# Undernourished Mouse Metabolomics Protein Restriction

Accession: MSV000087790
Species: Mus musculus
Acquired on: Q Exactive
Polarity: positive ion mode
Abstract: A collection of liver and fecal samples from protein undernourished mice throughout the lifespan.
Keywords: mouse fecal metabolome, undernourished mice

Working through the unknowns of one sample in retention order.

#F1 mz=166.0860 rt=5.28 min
166.0857 (0.565) = precursor
151.0616 (0.124) = C8H9NO2+•
123.0674 (0.073)
122.0594 (0.043) = C7H8NO+ (C2H4O lost)
120.0805 (1.000) = C8H10N+ phenylalanine immonium
103.0539 (0.049) = C8H7+ (CH5NO2 lost)
95.0726 (0.037)
79.0541 (0.030)
Assignment: Likely Phenylalanine, NC(Cc1ccccc1)C(=O)O (C9H11NO2, [M+H]+).
Possible structures for C9H11NO2 [M+H]+ (probability): 73% Phenylalanine, NC(Cc1ccccc1)C(=O)O; 27% other

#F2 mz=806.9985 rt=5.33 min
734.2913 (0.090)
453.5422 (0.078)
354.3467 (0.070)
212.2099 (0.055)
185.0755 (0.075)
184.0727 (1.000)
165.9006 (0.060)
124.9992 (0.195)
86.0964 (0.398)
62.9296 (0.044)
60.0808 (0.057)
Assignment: By mass alone: 86.0964 C5H12N+, 60.0808 C3H10N+.

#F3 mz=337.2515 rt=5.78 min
337.2517 (1.000) = precursor
319.2374 (0.222)
301.2152 (0.185)
209.1329 (0.083) = C16H17+
161.1315 (0.056) = C12H17+
159.1163 (0.108) = C12H15+
157.1001 (0.076) = C12H13+
147.1161 (0.056) = C11H15+
143.0849 (0.097) = C11H11+
133.1008 (0.068) = C10H13+
131.0854 (0.081) = C10H11+
129.0694 (0.062) = C10H9+
119.0853 (0.099) = C9H11+
105.0696 (0.152) = C8H9+
95.0853 (0.090) = C7H11+
93.0697 (0.113) = C7H9+
81.0697 (0.138) = C6H9+
67.0542 (0.081) = C5H7+
Assignment: Best ion formula, uncertain: C24H33O+. A better scan would help confirm this.
Possible structures for C24H36O3 [M+H-2H2O]+ (probability): 6% CC(CCC=O)C1CCC2C3C(=O)CC4CC(=O)CCC4(C)C3CCC12C; 4% CC(CCC=O)C1CCC2C3CCC4CC(O)CCC4(C)C3=CC(=O)C12C; 90% other

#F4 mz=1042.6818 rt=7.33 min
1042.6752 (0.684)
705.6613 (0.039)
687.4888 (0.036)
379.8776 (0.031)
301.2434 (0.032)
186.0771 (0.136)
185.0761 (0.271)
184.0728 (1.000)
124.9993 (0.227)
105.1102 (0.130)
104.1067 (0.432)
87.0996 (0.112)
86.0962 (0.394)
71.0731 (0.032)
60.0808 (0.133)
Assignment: By mass alone: 104.1067 C5H14NO+, 86.0962 C5H12N+, 60.0808 C3H10N+. Commonly read as 104.1067 (choline), though other structures fit.

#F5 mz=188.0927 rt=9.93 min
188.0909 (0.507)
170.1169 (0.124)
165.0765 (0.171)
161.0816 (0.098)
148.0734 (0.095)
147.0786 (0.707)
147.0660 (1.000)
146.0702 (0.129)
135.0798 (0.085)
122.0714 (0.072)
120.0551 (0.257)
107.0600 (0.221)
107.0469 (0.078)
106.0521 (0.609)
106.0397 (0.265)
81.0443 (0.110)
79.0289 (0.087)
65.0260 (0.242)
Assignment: Candidate ion formulas, none certain: C9H10N5+, score 0.79. Assuming C9H10N5+: main product ions: 161.0816 C8H9N4+, 147.0660 C7H7N4+, 146.0702 C8H8N3+, 122.0714 C6H8N3+, 120.0551 C6H6N3+, 107.0600 C6H7N2+, 106.0397 C5H4N3+, 81.0443 C4H5N2+, 79.0289 C4H3N2+.
